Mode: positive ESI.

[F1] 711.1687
[83.0513,8%]
[189.0845,8%]
[215.0274,7%]
[259.0719,6%]
[301.0735,6%] = C9H17O11+
[329.0876,8%] = C14H17O9+
[336.0706,8%]
[345.0949,9%]
[346.1141,10%]
[365.0998,64%]
[366.1089,25%]
[367.0790,100%]
[368.0846,45%]
[395.1061,11%]
Which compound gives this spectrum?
Ion formula probably C36H32NaO14+. This scan alone may not settle the call. (p = 0.81). RT 4.9 min.

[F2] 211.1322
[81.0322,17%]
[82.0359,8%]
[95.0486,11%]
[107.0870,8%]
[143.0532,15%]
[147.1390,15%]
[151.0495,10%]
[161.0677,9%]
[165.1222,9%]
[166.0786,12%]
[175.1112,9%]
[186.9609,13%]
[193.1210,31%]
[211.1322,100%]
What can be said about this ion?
Composition C12H19O3+; not identified further. RT 5.0 min.

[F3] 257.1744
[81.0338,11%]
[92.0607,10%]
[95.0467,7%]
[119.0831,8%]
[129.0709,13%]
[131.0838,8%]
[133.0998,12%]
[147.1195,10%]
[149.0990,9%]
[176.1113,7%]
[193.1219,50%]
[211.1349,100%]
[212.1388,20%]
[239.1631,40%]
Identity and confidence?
Ion formula probably C14H25O4+. This scan alone may not settle the call. RT 5.0 min.

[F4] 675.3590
[147.1129,10%]
[149.0954,11%] = C10H13O+
[159.1187,16%]
[163.0636,13%]
[203.1098,9%]
[259.2051,28%] = C18H27O+
[260.2096,16%]
[290.0356,9%]
[351.2538,100%] = C21H35O4+
[352.2541,15%]
[353.2730,10%]
[449.9679,11%]
[451.1636,11%]
[477.2800,9%] = C27H41O7+
Annotation?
Ion formula probably C33H55O14+. This scan alone may not settle the call. (p = 0.75). RT 5.0 min.

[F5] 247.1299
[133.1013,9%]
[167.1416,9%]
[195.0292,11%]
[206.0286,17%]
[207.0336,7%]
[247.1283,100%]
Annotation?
Composition C13H20NaO3+; not identified further. This ion alone may not settle the call. RT 5.0 min.

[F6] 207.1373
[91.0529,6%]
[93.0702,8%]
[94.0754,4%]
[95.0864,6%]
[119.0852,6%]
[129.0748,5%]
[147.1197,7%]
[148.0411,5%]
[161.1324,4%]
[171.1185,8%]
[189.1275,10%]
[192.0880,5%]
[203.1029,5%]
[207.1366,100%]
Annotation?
Composition C13H19O2+; not identified further. RT 5.1 min.

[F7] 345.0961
[160.0966,1%]
[242.0586,2%]
[258.0545,2%]
[287.0596,3%]
[298.0387,2%]
[299.1167,1%]
[301.0605,2%]
[313.0574,1%]
[315.0469,4%] = C16H11O7+ (loss of C2H6)
[329.0618,5%] = C17H13O7+ (loss of CH4)
[330.0739,15%]
[331.0753,2%]
[343.1108,3%]
[345.0962,100%] = C18H17O7+ (precursor)
Annotation?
Ion C18H17O7+, likely [M+H]+ of C18H16O7; structure open. Class: Flavonoids. (p = 0.90). RT 5.1 min.
Structure candidates for C18H16O7 [M+H]+, most likely first: Cirsilineol, COc1cc(-c2cc(=O)c3c(O)c(OC)c(OC)cc3o2)ccc1O (7%); COc1ccc(-c2oc3cc(O)c(C)c(O)c3c(=O)c2OC)cc1O (5%); Eupatorin, COc1ccc(-c2cc(=O)c3c(O)c(OC)c(OC)cc3o2)cc1O (4%); Pachypodol, COc1cc(O)c2c(=O)c(OC)c(-c3ccc(O)c(OC)c3)oc2c1 (3%); something else (81%)

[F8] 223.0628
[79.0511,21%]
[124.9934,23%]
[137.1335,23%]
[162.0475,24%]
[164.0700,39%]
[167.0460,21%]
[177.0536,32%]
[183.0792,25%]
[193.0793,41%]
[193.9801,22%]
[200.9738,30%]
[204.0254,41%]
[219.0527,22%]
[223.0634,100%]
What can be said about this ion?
Reads as iron adduct ion (FeC7H19O4+). This scan alone may not settle the call. (p = 0.77). RT 5.2 min.

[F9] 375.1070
[169.0122,7%] = C7H5O5+
[197.0042,2%]
[227.0509,2%]
[230.0616,2%]
[302.0442,5%]
[313.0766,2%]
[314.0783,2%]
[327.0511,23%] = C17H11O7+ (loss of C2H8O)
[343.1193,5%]
[345.0585,45%] = C17H13O8+ (loss of C2H6)
[346.0625,5%]
[360.0895,8%]
[373.2543,36%]
[375.1079,100%] = C19H19O8+ (precursor)
What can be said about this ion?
Ion C19H19O8+, likely [M+H]+ of C19H18O8; structure open. This scan alone may not settle the call. (p = 0.79). RT 5.3 min.

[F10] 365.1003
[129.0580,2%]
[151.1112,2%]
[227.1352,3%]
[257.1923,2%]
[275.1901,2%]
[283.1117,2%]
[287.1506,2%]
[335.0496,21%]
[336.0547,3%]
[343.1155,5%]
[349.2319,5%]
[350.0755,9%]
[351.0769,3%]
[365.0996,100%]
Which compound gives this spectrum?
Ion formula probably C19H18NaO6+. RT 5.3 min.

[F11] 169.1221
[81.0713,5%]
[96.0877,9%]
[109.0608,8%]
[123.1172,100%] = C9H15+ (loss of CH2O2)
[124.1239,7%]
[126.9717,10%]
[151.1189,12%]
[169.1227,54%] = C10H17O2+ (precursor)
Identity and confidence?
Composition C10H17O2+; not identified further. This scan alone may not settle the call. (p = 0.98). RT 5.3 min.
Structure candidates, most likely first: Cyclobutyrol, CCC(C(=O)O)C1(O)CCCCC1 as [M+H-H2O]+ (26%); cicrotoic acid, CC(=CC(=O)O)C1CCCCC1 as [M+H]+ (4%); CC1CC2CCCC2(C)C(=O)O1 as [M+H]+ (4%); something else (66%)

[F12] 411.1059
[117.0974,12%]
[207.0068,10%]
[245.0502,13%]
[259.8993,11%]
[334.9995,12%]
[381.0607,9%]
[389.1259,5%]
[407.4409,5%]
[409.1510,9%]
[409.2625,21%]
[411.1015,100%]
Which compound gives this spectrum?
Ion formula probably C20H20NaO8+. This scan alone may not settle the call. RT 5.4 min.

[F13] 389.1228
[270.0494,2%]
[285.0832,3%]
[313.0646,3%]
[316.0550,3%]
[328.0925,3%]
[329.0959,2%]
[331.0818,13%] = C17H15O7+ (loss of C3H6O)
[355.0830,2%] = C19H15O7+ (loss of CH6O)
[356.0883,5%]
[357.0898,2%]
[359.0782,2%] = C18H15O8+ (loss of C2H6)
[374.1093,3%]
[375.1016,2%]
[389.1222,100%] = C20H21O8+ (precursor)
Which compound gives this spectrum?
[M+H]+ of C20H20O8; a weak lead is Artemetin, COc1ccc(-c2oc3cc(OC)c(OC)c(O)c3c(=O)c2OC)cc1OC or something close to it. (p = 0.56). RT 5.4 min.
Structure candidates for C20H20O8 [M+H]+, most likely first: Artemetin, COc1ccc(-c2oc3cc(OC)c(OC)c(O)c3c(=O)c2OC)cc1OC (9%); 2'-Hydroxy-3,5,7,4',5'-pentamethoxyflavone, COc1cc(OC)c2c(=O)c(OC)c(-c3cc(OC)c(OC)cc3O)oc2c1 (4%); COc1cc(OC)cc(-c2oc3cc(OC)c(O)c(OC)c3c(=O)c2OC)c1 (4%); 4'-Hydroxy-3,5,6,7,3'-pentamethoxyflavone, COc1cc(-c2oc3cc(OC)c(OC)c(OC)c3c(=O)c2OC)ccc1O (4%); COc1ccc(-c2oc3c(OC)c(CO)cc(O)c3c(=O)c2OC)cc1OC (3%); something else (76%)

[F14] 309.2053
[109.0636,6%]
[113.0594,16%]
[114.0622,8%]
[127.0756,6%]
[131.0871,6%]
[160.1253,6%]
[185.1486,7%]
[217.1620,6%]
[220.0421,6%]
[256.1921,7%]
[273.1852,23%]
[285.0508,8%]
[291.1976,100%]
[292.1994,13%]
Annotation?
Ion formula probably C18H29O4+. RT 5.4 min.

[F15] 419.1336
[165.0491,4%]
[275.0497,3%]
[303.0542,3%]
[328.0571,6%]
[331.0427,5%] = C16H11O8+ (loss of C5H12O)
[343.0779,8%] = C18H15O7+ (loss of C3H8O2)
[346.0676,11%]
[361.0910,21%] = C18H17O8+ (loss of C3H6O)
[374.0617,5%]
[386.1003,6%]
[389.0853,67%] = C19H17O9+ (loss of C2H6)
[390.0915,8%]
[404.1144,17%]
[419.1344,100%] = C21H23O9+ (precursor)
What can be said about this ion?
[M+H]+ of C21H22O9; a weak lead is 7-Hydroxy-3,3',4',5,6,8-hexamethoxyflavone, COc1ccc(-c2oc3c(OC)c(O)c(OC)c(OC)c3c(=O)c2OC)cc1OC or something close to it. Class: Flavonoids. (p = 0.53). RT 5.7 min.
Structure candidates for C21H22O9 [M+H]+, most likely first: COc1ccc(-c2oc3c(OC)c(OC)c(OC)c(O)c3c(=O)c2OC)cc1OC (30%); Natsudaidain, COc1ccc(-c2oc3c(OC)c(OC)c(OC)c(OC)c3c(=O)c2O)cc1OC (7%); 7-Hydroxy-3,3',4',5,6,8-hexamethoxyflavone, COc1ccc(-c2oc3c(OC)c(O)c(OC)c(OC)c3c(=O)c2OC)cc1OC (5%); Gardenin A, COc1cc(-c2cc(=O)c3c(O)c(OC)c(OC)c(OC)c3o2)cc(OC)c1OC (3%); something else (55%)

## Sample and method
Sample origin: Citrus sinensis
Mass spectrometer: maXis 4G
Study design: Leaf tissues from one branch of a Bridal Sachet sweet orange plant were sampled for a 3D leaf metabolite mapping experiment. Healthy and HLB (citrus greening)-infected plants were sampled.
Sample: extract: ethanol (100%); material: leaf
Dataset: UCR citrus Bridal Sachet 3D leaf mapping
